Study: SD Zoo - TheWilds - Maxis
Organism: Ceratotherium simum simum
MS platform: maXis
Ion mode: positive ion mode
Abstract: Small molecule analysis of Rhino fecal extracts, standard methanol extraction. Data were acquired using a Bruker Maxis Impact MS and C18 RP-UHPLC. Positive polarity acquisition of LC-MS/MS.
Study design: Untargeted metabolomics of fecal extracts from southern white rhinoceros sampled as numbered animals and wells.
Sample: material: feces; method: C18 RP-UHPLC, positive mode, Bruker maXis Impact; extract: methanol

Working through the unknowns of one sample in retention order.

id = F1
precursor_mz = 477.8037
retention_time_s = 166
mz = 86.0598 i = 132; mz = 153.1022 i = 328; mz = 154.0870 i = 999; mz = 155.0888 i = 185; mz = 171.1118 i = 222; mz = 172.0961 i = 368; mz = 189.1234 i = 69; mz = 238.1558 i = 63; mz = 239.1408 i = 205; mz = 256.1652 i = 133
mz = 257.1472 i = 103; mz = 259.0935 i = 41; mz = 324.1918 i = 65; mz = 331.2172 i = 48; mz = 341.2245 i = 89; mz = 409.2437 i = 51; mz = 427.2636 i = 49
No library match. Formula: undetermined. Fragments with one fitting formula: 154.0870 C8H12NO2+, 86.0598 C4H8NO+.

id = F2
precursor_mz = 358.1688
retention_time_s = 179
mz = 101.0596 i = 37 annotation = C5H9O2+; mz = 107.0867 i = 31 annotation = C8H11+; mz = 135.0802 i = 37 annotation = C9H11O+; mz = 139.0574 i = 36 annotation = C8H11S+; mz = 144.1035 i = 20; mz = 153.0911 i = 120 annotation = C9H13O2+; mz = 154.0886 i = 25; mz = 177.0739 i = 39 annotation = C11H13S+; mz = 195.0850 i = 50 annotation = C11H15OS+; mz = 206.0834 i = 51
mz = 223.0834 i = 19; mz = 228.1569 i = 20; mz = 312.1624 i = 83 annotation = C16H26NO3S+; mz = 313.1655 i = 42; mz = 322.1461 i = 37 annotation = C17H24NO3S+; mz = 340.1575 i = 260 annotation = C17H26NO4S+; mz = 341.1629 i = 38; mz = 358.1680 i = 999 annotation = C17H28NO5S+ precursor
Best ion formula, uncertain: C17H28NO5S+.

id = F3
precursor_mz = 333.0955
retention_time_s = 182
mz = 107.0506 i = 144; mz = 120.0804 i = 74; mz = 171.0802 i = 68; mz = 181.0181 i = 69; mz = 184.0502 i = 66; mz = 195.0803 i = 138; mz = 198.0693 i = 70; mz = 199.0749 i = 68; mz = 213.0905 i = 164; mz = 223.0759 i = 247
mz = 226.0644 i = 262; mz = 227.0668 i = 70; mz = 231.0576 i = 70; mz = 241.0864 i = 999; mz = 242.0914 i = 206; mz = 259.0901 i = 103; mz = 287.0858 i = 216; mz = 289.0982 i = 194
Reads as metal adduct ion.

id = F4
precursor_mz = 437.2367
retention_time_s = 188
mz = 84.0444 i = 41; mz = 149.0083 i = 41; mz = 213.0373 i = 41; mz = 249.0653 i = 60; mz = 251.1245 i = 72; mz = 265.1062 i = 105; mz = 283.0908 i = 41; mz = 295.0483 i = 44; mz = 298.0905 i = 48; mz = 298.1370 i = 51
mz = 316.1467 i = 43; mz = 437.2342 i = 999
Best ion formula, uncertain: C18H38NaO10+. This ion alone may not settle the call.

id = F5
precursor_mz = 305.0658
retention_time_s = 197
mz = 123.0441 i = 999; mz = 141.0695 i = 187 annotation = C11H9+; mz = 147.0446 i = 641 annotation = C9H7O2+; mz = 157.0649 i = 214 annotation = C11H9O+; mz = 169.0643 i = 158 annotation = C12H9O+; mz = 171.0439 i = 237 annotation = C11H7O2+; mz = 173.0596 i = 177 annotation = C11H9O2+; mz = 185.0593 i = 786 annotation = C12H9O2+; mz = 187.0744 i = 206; mz = 197.0587 i = 91
mz = 199.0391 i = 371 annotation = C12H7O3+; mz = 213.0538 i = 891; mz = 214.0591 i = 176; mz = 215.0691 i = 102; mz = 217.0489 i = 185 annotation = C12H9O4+; mz = 231.0667 i = 170 annotation = C13H11O4+; mz = 241.0501 i = 568 annotation = C14H9O4+; mz = 242.0536 i = 91
Likely formula C15H12O7 ([M+H]+, ion C15H13O7+).
Structure candidates for C15H12O7 [M+H]+, most likely first: Pratenol B, O=C(O)C=C(C(=O)CC(=O)O)C1=Cc2ccc(O)cc2OC1, p=10%; other, p=90%

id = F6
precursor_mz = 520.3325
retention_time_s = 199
mz = 89.0600 i = 358 annotation = C4H9O2+ from *CCOCCO; mz = 120.0848 i = 250; mz = 133.0853 i = 999 annotation = C6H13O3+ from *CCOCCOCCO; mz = 134.0878 i = 255; mz = 177.1134 i = 337 annotation = C8H17O4+ from *CCOCCOCCOCCO; mz = 225.0619 i = 258 annotation = C7H13O8+; mz = 277.1079 i = 435 annotation = C15H17O5+; mz = 279.1188 i = 345; mz = 281.1234 i = 214 annotation = C11H21O8+; mz = 283.0875 i = 258
mz = 323.0529 i = 540; mz = 327.0858 i = 198; mz = 421.0639 i = 237; mz = 461.0947 i = 227; mz = 503.0977 i = 203
[M+NH4]+ of C22H46O12, probably undecaethylene glycol, OCCOCCOCCOCCOCCOCCOCCOCCOCCOCCOCCO.
Structure candidates for C22H46O12 [M+NH4]+, most likely first: undecaethylene glycol, OCCOCCOCCOCCOCCOCCOCCOCCOCCOCCOCCO, p=76%; CCOC(O)COCCOCCOCCOCCOCCOCCOCCOCCOCCO, p=4%; other, p=20%

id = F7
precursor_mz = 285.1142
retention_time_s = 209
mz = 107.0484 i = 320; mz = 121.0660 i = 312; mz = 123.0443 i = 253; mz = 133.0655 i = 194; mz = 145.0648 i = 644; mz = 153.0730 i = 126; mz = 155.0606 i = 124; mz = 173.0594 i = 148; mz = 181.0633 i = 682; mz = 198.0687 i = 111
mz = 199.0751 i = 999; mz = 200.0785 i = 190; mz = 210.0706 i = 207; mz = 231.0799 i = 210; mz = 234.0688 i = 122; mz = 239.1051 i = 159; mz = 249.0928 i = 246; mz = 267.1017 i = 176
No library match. Formula: undetermined. Mass differences fit 2 H2O to 249.0928, C5H8O4 to 153.0730.

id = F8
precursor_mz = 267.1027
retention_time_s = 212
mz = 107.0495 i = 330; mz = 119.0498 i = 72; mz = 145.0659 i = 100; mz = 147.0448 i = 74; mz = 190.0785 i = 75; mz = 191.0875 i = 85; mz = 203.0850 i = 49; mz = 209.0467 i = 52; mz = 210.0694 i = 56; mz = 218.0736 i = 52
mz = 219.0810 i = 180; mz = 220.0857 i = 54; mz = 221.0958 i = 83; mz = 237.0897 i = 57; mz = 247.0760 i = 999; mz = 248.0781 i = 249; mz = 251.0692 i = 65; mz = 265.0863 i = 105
Reads as metal adduct ion.

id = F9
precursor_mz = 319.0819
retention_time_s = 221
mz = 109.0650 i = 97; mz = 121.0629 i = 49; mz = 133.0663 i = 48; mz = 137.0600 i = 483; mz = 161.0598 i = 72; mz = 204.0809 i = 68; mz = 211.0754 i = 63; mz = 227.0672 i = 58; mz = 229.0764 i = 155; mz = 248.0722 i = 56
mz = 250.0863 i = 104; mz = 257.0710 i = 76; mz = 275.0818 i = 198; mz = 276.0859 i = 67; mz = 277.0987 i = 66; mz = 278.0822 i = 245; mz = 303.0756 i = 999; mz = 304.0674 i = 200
Best ion formula, uncertain: C16H15O7+. Much of the strong signal is not assigned to this ion.

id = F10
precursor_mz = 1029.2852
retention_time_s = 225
mz = 295.1035 i = 22; mz = 343.0853 i = 35; mz = 353.1019 i = 43; mz = 369.0641 i = 272 annotation = C10H18NaO13+; mz = 370.0651 i = 35; mz = 371.0731 i = 12; mz = 375.0864 i = 29; mz = 387.0762 i = 999; mz = 388.0803 i = 219; mz = 389.0826 i = 51
mz = 405.0843 i = 13; mz = 699.0878 i = 23; mz = 699.1743 i = 942; mz = 700.1788 i = 360; mz = 701.1820 i = 106; mz = 702.1792 i = 26; mz = 743.1291 i = 12
Likely formula C46H54O25 ([M+Na]+, ion C46H54NaO25+). This ion alone may not settle the call.

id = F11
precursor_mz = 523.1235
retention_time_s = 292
mz = 121.1006 i = 67 annotation = C9H13+; mz = 137.0560 i = 84; mz = 165.0548 i = 63 annotation = C9H9O3+; mz = 237.1032 i = 73; mz = 299.0507 i = 73; mz = 313.0744 i = 111; mz = 315.0853 i = 302 annotation = C17H15O6+; mz = 316.0976 i = 110; mz = 329.0691 i = 77; mz = 331.0812 i = 165 annotation = C17H15O7+
mz = 417.0970 i = 96 annotation = C24H17O7+; mz = 431.0789 i = 99 annotation = C24H15O8+; mz = 449.1224 i = 99 annotation = C25H21O8+; mz = 462.0990 i = 145; mz = 477.1175 i = 153 annotation = C26H21O9+; mz = 478.1287 i = 63 annotation = C26H22O9+•; mz = 505.1097 i = 70; mz = 523.1234 i = 999 annotation = C27H23O11+ precursor
Likely formula C27H22O11 ([M+H]+, ion C27H23O11+). A better scan would help confirm this.

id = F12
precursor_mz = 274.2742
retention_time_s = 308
mz = 70.0660 i = 34; mz = 79.0547 i = 19 annotation = C6H7+; mz = 81.0707 i = 59 annotation = C6H9+; mz = 88.0761 i = 119; mz = 102.0918 i = 65; mz = 106.0857 i = 100; mz = 109.0649 i = 39; mz = 123.0820 i = 18; mz = 125.0613 i = 17; mz = 133.0991 i = 14
mz = 137.0600 i = 274; mz = 147.1154 i = 17; mz = 149.0985 i = 16; mz = 212.2395 i = 15; mz = 230.2470 i = 31 annotation = C14H32NO+; mz = 256.2627 i = 172 annotation = C16H34NO+; mz = 257.2667 i = 47; mz = 274.2739 i = 999 annotation = C16H36NO2+ precursor
Ion formula C16H36NO2+; adduct and structure open.

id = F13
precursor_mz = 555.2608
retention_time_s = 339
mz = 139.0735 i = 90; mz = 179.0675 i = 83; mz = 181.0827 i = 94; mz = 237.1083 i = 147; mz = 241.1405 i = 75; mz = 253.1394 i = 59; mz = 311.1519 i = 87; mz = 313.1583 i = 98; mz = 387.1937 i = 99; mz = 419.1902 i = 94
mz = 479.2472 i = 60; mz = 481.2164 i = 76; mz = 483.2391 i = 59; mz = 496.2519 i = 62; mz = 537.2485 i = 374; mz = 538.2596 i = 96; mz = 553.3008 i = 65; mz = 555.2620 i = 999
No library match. Candidate ion formulas, none certain: C30H34F3N4O3+ (90% of fragment height).

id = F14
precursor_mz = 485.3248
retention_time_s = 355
mz = 95.0887 i = 83; mz = 98.9848 i = 73; mz = 109.1017 i = 111 annotation = C8H13+; mz = 123.0421 i = 144; mz = 130.0483 i = 69; mz = 142.0489 i = 229; mz = 155.0125 i = 172; mz = 157.0152 i = 103; mz = 173.0196 i = 187 annotation = C5H5N2O5+; mz = 187.0704 i = 122
mz = 188.0525 i = 86; mz = 195.0953 i = 91; mz = 205.0812 i = 248 annotation = C7H13N2O5+; mz = 255.1199 i = 99 annotation = C8H19N2O7+; mz = 299.2584 i = 999 annotation = C18H35O3+; mz = 300.2632 i = 223; mz = 312.2546 i = 113 annotation = C18H34NO3+; mz = 483.3436 i = 103
Likely formula C25H44N2O7 ([M+H]+, ion C25H45N2O7+). A better scan would help confirm this.

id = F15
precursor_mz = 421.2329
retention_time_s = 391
mz = 109.0658 i = 48 annotation = C7H9O+; mz = 123.0398 i = 55; mz = 123.0797 i = 60 annotation = C8H11O+; mz = 146.9818 i = 733 annotation = C2H5NaO4P+; mz = 181.0481 i = 57; mz = 191.1061 i = 49 annotation = C12H15O2+; mz = 193.0832 i = 102; mz = 203.0431 i = 128; mz = 221.0535 i = 457; mz = 277.1395 i = 72
mz = 321.1438 i = 853 annotation = C12H27NaO6P+; mz = 322.1476 i = 111; mz = 357.2053 i = 51 annotation = C15H34O7P+; mz = 419.1823 i = 470; mz = 419.2393 i = 59; mz = 421.2344 i = 999 annotation = C18H39NaO7P+ precursor
Tri(butoxyethyl)phosphate, CCCCOCCOP(=O)(OCCOCCCC)OCCOCCCC or a close isomer (C18H39O7P, [M+Na]+). A better scan would help confirm this.
Structure candidates for C18H39O7P [M+Na]+, most likely first: Tri(butoxyethyl)phosphate, CCCCOCCOP(=O)(OCCOCCCC)OCCOCCCC, p=42%; other, p=58%
